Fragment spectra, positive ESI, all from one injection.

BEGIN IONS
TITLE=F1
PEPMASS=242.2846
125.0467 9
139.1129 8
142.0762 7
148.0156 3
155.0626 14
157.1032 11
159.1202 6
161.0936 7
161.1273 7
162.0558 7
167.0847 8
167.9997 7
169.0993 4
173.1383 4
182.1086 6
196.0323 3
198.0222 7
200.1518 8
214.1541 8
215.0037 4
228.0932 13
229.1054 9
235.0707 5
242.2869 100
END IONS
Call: No confident match or formula. Eluted at 5.9 min.

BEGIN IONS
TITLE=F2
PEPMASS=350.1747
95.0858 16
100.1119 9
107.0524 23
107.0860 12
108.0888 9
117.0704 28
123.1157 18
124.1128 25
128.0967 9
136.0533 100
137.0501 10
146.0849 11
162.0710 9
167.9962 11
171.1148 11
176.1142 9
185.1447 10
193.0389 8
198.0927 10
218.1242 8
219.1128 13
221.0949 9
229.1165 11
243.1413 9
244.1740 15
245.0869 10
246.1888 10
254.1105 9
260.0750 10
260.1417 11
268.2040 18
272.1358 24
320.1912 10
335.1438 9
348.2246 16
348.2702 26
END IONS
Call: Ion formula probably C22H24NO3+. Eluted at 6.1 min.

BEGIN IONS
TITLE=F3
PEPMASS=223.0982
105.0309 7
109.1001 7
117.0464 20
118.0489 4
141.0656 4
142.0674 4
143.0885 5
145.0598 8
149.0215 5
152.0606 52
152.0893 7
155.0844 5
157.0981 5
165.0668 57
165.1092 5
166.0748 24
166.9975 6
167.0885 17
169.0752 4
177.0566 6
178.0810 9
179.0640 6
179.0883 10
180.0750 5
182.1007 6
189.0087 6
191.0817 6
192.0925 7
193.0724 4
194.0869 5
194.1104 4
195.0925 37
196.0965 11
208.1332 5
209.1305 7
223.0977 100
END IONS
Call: Neutral losses: C2H6O to 177.0566. Eluted at 6.1 min.

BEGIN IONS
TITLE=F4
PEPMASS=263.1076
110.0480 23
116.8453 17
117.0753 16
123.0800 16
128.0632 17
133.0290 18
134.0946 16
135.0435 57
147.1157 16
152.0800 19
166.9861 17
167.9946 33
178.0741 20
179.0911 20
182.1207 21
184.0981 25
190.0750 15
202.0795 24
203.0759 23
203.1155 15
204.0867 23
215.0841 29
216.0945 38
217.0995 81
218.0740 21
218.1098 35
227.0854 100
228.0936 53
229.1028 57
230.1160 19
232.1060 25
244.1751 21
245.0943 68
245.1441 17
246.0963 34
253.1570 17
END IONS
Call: Ion formula probably C18H15O2+. Eluted at 6.0 min.

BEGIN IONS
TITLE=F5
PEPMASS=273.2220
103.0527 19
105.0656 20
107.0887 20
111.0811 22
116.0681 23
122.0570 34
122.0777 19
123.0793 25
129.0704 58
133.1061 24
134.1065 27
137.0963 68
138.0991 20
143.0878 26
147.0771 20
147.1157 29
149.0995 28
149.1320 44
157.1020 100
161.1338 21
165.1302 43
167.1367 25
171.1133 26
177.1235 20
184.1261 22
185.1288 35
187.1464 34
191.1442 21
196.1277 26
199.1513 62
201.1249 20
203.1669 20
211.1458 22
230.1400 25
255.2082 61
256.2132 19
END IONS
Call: Ion formula probably C19H29O+. Much of the strong signal is not assigned to this ion. Eluted at 6.0 min.

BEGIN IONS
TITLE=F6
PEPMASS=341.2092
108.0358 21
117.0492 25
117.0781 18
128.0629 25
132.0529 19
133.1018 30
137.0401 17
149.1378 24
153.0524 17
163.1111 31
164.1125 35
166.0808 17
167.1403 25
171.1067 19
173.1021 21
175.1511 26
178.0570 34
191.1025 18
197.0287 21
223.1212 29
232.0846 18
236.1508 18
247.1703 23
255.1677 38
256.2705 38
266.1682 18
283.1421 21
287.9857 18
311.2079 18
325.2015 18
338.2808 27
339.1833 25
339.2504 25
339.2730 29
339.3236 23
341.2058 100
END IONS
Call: Ion formula probably C22H29O3+. This scan alone may not settle the call. Eluted at 6.0 min.

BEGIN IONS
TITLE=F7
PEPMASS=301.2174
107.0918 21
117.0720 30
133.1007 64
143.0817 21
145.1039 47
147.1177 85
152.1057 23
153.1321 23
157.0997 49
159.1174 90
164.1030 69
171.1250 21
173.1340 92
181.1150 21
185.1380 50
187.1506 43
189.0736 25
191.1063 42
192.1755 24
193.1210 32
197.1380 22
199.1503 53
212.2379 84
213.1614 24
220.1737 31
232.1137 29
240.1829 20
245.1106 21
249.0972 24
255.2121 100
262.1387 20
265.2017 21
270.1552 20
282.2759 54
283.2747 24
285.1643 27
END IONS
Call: Ion formula probably C20H29O2+. Much of the strong signal is not assigned to this ion. Eluted at 6.1 min.

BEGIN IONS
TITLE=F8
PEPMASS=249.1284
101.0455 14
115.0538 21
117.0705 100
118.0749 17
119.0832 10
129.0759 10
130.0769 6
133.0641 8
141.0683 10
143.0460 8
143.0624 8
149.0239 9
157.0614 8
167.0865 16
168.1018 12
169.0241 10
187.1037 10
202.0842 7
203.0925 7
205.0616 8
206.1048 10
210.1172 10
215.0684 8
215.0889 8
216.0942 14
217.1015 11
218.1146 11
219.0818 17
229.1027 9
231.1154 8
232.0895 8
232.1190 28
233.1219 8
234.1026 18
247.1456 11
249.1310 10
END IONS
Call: Ranked ion formulas (unconfirmed): C18H17O+, score 0.81. Under C18H17O+: fragment formulas: 231.1154 C18H15+, 219.0818 C16H11O+, 217.1015 C17H13+, 167.0865 C13H11+, 133.0641 C9H9O+, 117.0705 C9H9+, 115.0538 C9H7+. Neutral losses: CH4O to 217.1015. Eluted at 5.9 min.

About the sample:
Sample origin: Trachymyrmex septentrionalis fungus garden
Mass spectrometer: maXis
Method: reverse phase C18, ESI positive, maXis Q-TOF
Material: fungus garden
Latitude and longitude as deposited: 35.88 N, 78.76 W
Extract: dichloromethane-methanol 2:1
Data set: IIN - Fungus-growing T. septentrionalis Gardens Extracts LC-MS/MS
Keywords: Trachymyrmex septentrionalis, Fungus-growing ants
